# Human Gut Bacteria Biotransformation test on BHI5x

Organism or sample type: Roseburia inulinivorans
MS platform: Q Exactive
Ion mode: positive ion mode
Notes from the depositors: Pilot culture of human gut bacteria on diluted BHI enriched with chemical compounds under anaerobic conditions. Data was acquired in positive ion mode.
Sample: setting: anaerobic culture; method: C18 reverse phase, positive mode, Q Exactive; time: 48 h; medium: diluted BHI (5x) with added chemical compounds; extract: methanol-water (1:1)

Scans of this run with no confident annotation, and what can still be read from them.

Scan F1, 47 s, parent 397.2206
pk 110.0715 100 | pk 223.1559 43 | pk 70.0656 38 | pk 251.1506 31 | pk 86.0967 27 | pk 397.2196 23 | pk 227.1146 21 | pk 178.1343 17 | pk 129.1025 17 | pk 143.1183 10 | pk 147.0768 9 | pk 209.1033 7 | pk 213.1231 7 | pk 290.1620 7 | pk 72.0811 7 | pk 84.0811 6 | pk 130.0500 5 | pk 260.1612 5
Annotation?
Likely formula C17H28N6O5 ([M+H]+, ion C17H29N6O5+). Estimated probability 0.78.
Annotated peaks: 397.2196 = C17H29N6O5+ precursor; 290.1620 = C14H20N5O2+; 260.1612 = C11H22N3O4+; 251.1506 = C12H19N4O2+; 227.1146 = C9H15N4O3+; 223.1559 = C11H19N4O+; 213.1231 = C10H17N2O3+; 209.1033 = C9H13N4O2+; 178.1343 = C10H16N3+; 147.0768 = C5H11N2O3+; 143.1183 = C7H15N2O+; 130.0500 = C5H8NO3+; 129.1025 = C6H13N2O+; 110.0715 = C5H8N3+; 86.0967 = C5H12N+; 84.0811 = C5H10N+; 72.0811 = C4H10N+; 70.0656 = C4H8N+

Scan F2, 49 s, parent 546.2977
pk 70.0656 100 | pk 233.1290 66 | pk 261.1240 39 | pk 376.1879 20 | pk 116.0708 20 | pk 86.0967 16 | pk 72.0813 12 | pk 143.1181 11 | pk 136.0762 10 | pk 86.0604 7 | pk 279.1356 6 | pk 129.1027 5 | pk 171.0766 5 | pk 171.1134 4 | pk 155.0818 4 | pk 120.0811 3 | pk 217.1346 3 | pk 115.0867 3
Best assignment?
By mass alone: 171.0766 C7H11N2O3+, 143.1181 C7H15N2O+, 136.0762 C8H10NO+, 129.1027 C6H13N2O+, 116.0708 C5H10NO2+, 86.0967 C5H12N+, 86.0604 C4H8NO+, 72.0813 C4H10N+, 70.0656 C4H8N+. Commonly read as 86.0967 (leucine or isoleucine immonium), 70.0656 (proline immonium), though other structures fit. Formula candidates: C32H40N3O5+, score 0.13.

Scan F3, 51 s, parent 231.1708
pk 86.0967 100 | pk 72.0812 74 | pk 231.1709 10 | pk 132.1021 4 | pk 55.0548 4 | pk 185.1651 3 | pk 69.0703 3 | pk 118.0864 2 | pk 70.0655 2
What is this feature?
Tentatively ValylIsoleucine, CCC(C)C(NC(=O)C(N)C(C)C)C(=O)O or a related isomer (C11H22N2O3, [M+H]+). Estimated probability 0.55.
Annotated peaks: 231.1709 = C11H23N2O3+ precursor; 132.1021 = C6H14NO2+; 86.0967 = C5H12N+; 72.0812 = C4H10N+

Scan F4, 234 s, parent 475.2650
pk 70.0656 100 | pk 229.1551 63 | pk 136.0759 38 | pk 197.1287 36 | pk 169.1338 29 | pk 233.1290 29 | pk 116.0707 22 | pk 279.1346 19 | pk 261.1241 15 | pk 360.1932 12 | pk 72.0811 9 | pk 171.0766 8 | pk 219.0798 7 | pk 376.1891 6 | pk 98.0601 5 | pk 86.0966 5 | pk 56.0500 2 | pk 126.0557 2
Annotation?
By mass alone: 171.0766 C7H11N2O3+, 169.1338 C9H17N2O+, 136.0759 C8H10NO+, 116.0707 C5H10NO2+, 98.0601 C5H8NO+, 86.0966 C5H12N+, 72.0811 C4H10N+, 70.0656 C4H8N+. Commonly read as 136.0759 (tyrosine immonium), 70.0656 (proline immonium), though other structures fit. Formula candidates: C22H39N2O9+, score 0.11.

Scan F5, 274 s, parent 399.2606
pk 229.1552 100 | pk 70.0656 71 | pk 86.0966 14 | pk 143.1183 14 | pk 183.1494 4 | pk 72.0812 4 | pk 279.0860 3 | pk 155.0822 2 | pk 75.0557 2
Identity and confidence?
Tentatively CCC(C)C(NC(=O)C1CCCN1C(=O)C(NC(=O)C(C)N)C(C)C)C(=O)O or a related isomer (C19H34N4O5, [M+H]+). Estimated probability 0.52.
Annotated peaks: 229.1552 = C11H21N2O3+; 183.1494 = C10H19N2O+; 143.1183 = C7H15N2O+; 86.0966 = C5H12N+; 70.0656 = C4H8N+
Structure candidates for C19H34N4O5 [M+H]+, most likely first: CCC(C)C(NC(=O)C1CCCN1C(=O)C(NC(=O)C(C)N)C(C)C)C(=O)O 0.36; CC(C)CC(NC(=O)C1CCCN1C(=O)C(NC(=O)C(C)N)C(C)C)C(=O)O (in silico) 0.03; not listed 0.61

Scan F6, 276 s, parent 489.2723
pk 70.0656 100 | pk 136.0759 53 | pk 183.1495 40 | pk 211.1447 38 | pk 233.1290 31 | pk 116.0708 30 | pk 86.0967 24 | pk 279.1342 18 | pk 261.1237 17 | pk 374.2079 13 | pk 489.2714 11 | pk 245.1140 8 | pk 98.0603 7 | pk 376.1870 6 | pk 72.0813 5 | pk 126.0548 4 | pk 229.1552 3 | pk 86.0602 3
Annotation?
Tentatively CC(C)CC(N)C(=O)N1CCCC1C(=O)NC(Cc1ccc(O)cc1)C(=O)N1CCCC1C(=O)O or a related isomer (C25H36N4O6, [M+H]+). Likely class: Polypeptides. Estimated probability 0.51.
Annotated peaks: 489.2714 = C25H37N4O6+ precursor; 376.1870 = C19H26N3O5+; 374.2079 = C20H28N3O4+; 279.1342 = C14H19N2O4+; 261.1237 = C14H17N2O3+; 245.1140 = C10H17N2O5+; 233.1290 = C13H17N2O2+; 211.1447 = C11H19N2O2+; 183.1495 = C10H19N2O+; 136.0759 = C8H10NO+; 116.0708 = C5H10NO2+; 98.0603 = C5H8NO+; 86.0967 = C5H12N+; 72.0813 = C4H10N+; 70.0656 = C4H8N+
Structure candidates for C25H36N4O6 [M+H]+, most likely first: CC(C)CC(N)C(=O)N1CCCC1C(=O)NC(Cc1ccc(O)cc1)C(=O)N1CCCC1C(=O)O 0.11; not listed 0.89

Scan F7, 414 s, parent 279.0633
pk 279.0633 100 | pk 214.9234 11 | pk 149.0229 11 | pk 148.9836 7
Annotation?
Composition C15H12NaO4+; not identified further. Another ion of the same compound would help confirm this.

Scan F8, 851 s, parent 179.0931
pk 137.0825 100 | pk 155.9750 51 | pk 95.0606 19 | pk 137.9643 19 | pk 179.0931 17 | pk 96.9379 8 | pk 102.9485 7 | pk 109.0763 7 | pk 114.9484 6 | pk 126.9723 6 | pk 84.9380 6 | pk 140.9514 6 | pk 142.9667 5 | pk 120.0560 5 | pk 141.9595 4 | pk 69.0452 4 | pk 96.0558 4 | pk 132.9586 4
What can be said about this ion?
Likely formula C8H10N4O ([M+H]+, ion C8H11N4O+). This scan alone may not settle the call. Estimated probability 0.85.
Annotated peaks: 179.0931 = C8H11N4O+ precursor; 137.0825 = C6H9N4+; 120.0560 = C6H6N3+; 109.0763 = C6H9N2+; 95.0606 = C5H7N2+

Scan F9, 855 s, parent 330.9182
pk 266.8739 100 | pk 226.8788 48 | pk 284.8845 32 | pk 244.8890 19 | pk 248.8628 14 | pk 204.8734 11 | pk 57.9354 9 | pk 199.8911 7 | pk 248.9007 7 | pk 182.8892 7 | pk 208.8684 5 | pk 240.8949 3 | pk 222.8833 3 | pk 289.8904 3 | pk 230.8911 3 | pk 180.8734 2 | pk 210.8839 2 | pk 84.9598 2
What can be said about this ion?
Likely inorganic or metal-containing ion. Estimated probability 0.80.
